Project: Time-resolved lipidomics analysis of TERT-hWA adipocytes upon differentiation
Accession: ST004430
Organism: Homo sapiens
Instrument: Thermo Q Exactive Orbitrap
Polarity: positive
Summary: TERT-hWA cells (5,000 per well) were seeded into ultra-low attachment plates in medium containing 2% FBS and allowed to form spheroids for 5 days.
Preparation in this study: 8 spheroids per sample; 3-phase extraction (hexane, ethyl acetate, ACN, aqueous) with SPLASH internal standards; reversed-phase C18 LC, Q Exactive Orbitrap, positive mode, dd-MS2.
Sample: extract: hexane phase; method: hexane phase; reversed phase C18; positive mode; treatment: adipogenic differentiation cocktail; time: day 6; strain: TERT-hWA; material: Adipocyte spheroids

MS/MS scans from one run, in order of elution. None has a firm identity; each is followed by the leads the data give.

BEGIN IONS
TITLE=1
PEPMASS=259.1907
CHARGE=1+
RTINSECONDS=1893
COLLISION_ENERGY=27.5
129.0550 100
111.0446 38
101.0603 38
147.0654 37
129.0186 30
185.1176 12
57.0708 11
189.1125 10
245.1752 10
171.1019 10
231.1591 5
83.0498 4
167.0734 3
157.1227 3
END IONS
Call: Likely formula C14H26O4 ([M+H]+, ion C14H27O4+). Likely class: Fatty Acyls.
Structure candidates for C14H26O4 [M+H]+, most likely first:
- Diisobutyl adipate, CC(C)COC(=O)CCCCC(=O)OCC(C)C 30%
- dibutyladipate, CCCCOC(=O)CCCCC(=O)OCCCC 21%
- none of these 49%
Assigned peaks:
- 57.0708 C4H9+
- 101.0603 C5H9O2+ (C9H18O2 lost)
- 111.0446 C6H7O2+ (C8H20O2 lost)
- 129.0550 C6H9O3+ (C8H18O lost)
- 147.0654 C6H11O4+ (C8H16 lost)
- 171.1019 C9H15O3+ (C5H12O lost)
- 185.1176 C10H17O3+ (C4H10O lost)
- 189.1125 C9H17O4+ (C5H10 lost)
- 245.1752 C13H25O4+ (CH2 lost)

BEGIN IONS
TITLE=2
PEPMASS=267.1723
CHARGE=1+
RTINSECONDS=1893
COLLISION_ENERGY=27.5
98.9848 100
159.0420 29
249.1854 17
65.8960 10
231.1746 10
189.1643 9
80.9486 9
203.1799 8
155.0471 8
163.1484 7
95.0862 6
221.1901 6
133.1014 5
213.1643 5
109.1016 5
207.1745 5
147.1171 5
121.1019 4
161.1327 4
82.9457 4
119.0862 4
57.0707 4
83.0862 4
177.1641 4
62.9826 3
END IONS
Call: Likely formula C12H27O4P ([M+H]+, ion C12H28O4P+). This scan alone may not settle the call. The spectrum may be mixed.
Structure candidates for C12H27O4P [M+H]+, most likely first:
- Tributyl phosphate, CCCCOP(=O)(OCCCC)OCCCC 32%
- Triisobutyl phosphate, CC(C)COP(=O)(OCC(C)C)OCC(C)C 10%
- none of these 58%
Assigned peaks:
- 95.0862 C7H11+ (C5H17O4P lost)
- 98.9848 H4O4P+ (C12H24 lost)
- 109.1016 C8H13+ (C4H15O4P lost)
- 119.0862 C9H11+ (C3H17O4P lost)
- 121.1019 C9H13+ (C3H15O4P lost)
- 133.1014 C10H13+ (C2H15O4P lost)
- 147.1171 C11H15+ (CH13O4P lost)
- 155.0471 C4H12O4P+ (C8H16 lost)
- 161.1327 C12H17+ (H11O4P lost)
- 163.1484 C12H19+ (H9O4P lost)

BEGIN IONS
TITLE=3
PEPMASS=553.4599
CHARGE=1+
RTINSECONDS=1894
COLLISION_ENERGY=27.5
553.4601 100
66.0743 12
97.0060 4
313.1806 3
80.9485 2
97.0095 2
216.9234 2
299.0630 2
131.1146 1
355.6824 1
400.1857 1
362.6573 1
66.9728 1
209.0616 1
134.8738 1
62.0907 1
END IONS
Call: Composition C35H62NaO3+; not identified further. Another ion of the same compound would help confirm this.

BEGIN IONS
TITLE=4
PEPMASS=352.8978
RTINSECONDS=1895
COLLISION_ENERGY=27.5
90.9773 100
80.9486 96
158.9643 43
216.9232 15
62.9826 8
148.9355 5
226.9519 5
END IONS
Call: Likely inorganic or metal-containing ion.

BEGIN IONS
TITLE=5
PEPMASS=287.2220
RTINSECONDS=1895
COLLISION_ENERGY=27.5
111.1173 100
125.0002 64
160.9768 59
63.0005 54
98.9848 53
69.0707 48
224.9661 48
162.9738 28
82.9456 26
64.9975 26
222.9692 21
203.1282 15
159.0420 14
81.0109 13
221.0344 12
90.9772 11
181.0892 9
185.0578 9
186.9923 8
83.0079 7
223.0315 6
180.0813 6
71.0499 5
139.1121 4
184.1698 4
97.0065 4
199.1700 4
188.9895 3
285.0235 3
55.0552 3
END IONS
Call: Likely formula C16H30O4 ([M+H]+, ion C16H31O4+). Some main peaks are unassigned, so the spectrum may be mixed. The spectrum may be mixed.

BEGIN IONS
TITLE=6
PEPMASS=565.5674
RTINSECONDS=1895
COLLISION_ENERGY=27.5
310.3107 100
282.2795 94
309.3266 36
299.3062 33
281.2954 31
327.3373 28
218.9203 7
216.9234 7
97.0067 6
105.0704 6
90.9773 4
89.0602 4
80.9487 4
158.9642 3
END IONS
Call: Composition C36H73N2O2+; not identified further.

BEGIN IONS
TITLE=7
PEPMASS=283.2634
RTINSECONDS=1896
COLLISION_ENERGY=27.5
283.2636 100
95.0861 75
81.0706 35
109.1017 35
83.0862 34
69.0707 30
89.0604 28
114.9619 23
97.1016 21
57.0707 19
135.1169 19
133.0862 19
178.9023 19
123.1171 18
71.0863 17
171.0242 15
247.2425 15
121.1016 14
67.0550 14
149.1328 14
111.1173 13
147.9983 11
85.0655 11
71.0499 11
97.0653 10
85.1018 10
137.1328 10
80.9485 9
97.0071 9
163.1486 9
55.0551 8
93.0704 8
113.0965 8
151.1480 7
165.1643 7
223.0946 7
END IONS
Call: Likely formula C18H34O2 ([M+H]+, ion C18H35O2+).
Assigned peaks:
- 55.0551 C4H7+
- 57.0707 C4H9+
- 67.0550 C5H7+
- 69.0707 C5H9+
- 71.0499 C4H7O+
- 71.0863 C5H11+
- 81.0706 C6H9+
- 83.0862 C6H11+
- 85.0655 C5H9O+ (C13H26O lost)
- 85.1018 C6H13+ (C12H22O2 lost)
- 93.0704 C7H9+ (C11H26O2 lost)
- 95.0861 C7H11+ (C11H24O2 lost)
- 97.0653 C6H9O+ (C12H26O lost)
- 97.1016 C7H13+ (C11H22O2 lost)
- 109.1017 C8H13+ (C10H22O2 lost)
- 111.1173 C8H15+ (C10H20O2 lost)
- 113.0965 C7H13O+ (C11H22O lost)
- 121.1016 C9H13+ (C9H22O2 lost)
- 123.1171 C9H15+ (C9H20O2 lost)
- 135.1169 C10H15+ (C8H20O2 lost)
- 137.1328 C10H17+ (C8H18O2 lost)
- 149.1328 C11H17+ (C7H18O2 lost)
- 151.1480 C11H19+ (C7H16O2 lost)
- 165.1643 C12H21+ (C6H14O2 lost)
- 247.2425 C18H31+ (2 H2O lost)
- 283.2636 precursor

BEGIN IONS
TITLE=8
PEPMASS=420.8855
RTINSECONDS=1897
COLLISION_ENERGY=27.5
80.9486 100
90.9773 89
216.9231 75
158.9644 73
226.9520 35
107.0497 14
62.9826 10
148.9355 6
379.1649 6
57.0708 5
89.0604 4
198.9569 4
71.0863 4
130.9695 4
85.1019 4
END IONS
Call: Likely inorganic or metal-containing ion.

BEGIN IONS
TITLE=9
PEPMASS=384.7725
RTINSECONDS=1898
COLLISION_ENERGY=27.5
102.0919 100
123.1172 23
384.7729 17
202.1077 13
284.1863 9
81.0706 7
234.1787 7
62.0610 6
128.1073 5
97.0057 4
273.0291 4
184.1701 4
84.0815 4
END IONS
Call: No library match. No formula scored well. By mass alone: 128.1073 C7H14NO+, 123.1172 C9H15+, 102.0919 C5H12NO+, 81.0706 C6H9+.

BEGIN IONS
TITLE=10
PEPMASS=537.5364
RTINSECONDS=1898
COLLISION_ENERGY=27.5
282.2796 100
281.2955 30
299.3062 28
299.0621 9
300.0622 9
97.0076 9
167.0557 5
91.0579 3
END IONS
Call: Tentative composition C34H69N2O2+. This spectrum alone may not be enough to confirm it.
Structure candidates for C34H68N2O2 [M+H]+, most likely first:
- N-[2-(hexadecanoylamino)ethyl]hexadecanamide, CCCCCCCCCCCCCCCC(=O)NCCNC(=O)CCCCCCCCCCCCCCC 48%
- none of these 52%
Assigned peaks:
- 281.2955 C18H37N2+
- 282.2796 C18H36NO+
- 299.3062 C18H39N2O+

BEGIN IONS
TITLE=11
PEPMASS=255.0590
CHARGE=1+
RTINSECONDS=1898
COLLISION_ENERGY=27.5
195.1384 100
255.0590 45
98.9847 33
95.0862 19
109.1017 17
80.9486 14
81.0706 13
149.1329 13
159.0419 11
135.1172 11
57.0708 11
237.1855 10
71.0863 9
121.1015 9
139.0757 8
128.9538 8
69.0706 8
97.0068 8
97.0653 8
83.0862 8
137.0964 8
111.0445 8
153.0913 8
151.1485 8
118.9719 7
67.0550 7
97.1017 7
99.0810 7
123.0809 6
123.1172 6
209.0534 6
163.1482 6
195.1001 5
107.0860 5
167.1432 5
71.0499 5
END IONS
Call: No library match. No formula scored well. The spectrum may be mixed.

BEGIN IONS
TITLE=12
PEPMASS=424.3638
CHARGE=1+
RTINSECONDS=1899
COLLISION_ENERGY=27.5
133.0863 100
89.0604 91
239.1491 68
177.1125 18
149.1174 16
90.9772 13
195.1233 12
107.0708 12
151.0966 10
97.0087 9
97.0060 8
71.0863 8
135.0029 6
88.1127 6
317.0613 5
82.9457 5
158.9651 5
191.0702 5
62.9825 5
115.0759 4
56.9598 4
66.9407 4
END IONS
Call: Likely Laureth-5, CCCCCCCCCCCCOCCOCCOCCOCCOCCO or a close isomer (C22H46O6, [M+NH4]+). Likely class: Organooxygen compounds.
Structure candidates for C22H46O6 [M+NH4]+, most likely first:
- Laureth-5, CCCCCCCCCCCCOCCOCCOCCOCCOCCO 47%
- CCCCCCCCCCC(C)OCCOCCOCCOCCOCCO 17%
- CCCCCCCCCC(CC)OCCOCCOCCOCCOCCO 9%
- CCCCCCCC(CCCC)OCCOCCOCCOCCOCCO 4%
- none of these 23%
Assigned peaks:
- 71.0863 C5H11+
- 107.0708 C4H11O3+
- 115.0759 C6H11O2+
- 149.1174 C7H17O3+
- 151.0966 C6H15O4+
- 195.1233 C8H19O5+
- 239.1491 C10H23O6+ (C12H27N lost)

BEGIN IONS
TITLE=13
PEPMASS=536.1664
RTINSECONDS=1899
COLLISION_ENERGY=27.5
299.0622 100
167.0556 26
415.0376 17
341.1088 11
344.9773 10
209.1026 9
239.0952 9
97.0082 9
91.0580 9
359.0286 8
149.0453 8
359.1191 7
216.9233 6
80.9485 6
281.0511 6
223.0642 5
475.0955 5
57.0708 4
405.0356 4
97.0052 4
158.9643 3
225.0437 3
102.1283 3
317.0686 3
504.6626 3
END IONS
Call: Likely siloxane background ion.

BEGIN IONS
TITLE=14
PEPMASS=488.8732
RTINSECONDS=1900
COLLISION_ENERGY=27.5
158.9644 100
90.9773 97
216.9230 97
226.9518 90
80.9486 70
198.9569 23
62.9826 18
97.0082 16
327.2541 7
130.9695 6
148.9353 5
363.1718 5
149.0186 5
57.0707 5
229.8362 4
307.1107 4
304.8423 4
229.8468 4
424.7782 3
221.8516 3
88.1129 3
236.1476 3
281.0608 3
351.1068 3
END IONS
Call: Likely inorganic or metal-containing ion.

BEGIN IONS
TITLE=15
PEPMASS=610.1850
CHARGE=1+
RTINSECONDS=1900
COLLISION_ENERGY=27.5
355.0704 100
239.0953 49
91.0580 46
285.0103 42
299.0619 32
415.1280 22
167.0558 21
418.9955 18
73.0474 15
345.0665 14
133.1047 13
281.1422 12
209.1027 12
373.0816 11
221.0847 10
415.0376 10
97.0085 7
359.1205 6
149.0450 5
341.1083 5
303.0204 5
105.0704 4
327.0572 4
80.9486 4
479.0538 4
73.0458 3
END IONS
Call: Likely siloxane background ion.

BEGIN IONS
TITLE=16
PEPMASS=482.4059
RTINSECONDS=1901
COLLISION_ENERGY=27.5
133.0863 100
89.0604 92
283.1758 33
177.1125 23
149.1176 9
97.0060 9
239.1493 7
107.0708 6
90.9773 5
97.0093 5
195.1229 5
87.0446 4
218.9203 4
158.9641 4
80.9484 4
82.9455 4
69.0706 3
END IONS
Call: Likely formula C25H52O7 ([M+NH4]+, ion C25H56NO7+). Likely class: Organooxygen compounds.
Structure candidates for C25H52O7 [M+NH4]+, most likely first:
- CCCCCCCCCCCCCOCCOCCOCCOCCOCCOCCO 27%
- CCCCCCCCCCCC(C)OCCOCCOCCOCCOCCOCCO (in silico) 8%
- none of these 65%
Assigned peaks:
- 87.0446 C4H7O2+
- 107.0708 C4H11O3+
- 149.1176 C7H17O3+
- 195.1229 C8H19O5+
- 239.1493 C10H23O6+
- 283.1758 C12H27O7+ (C13H29N lost)
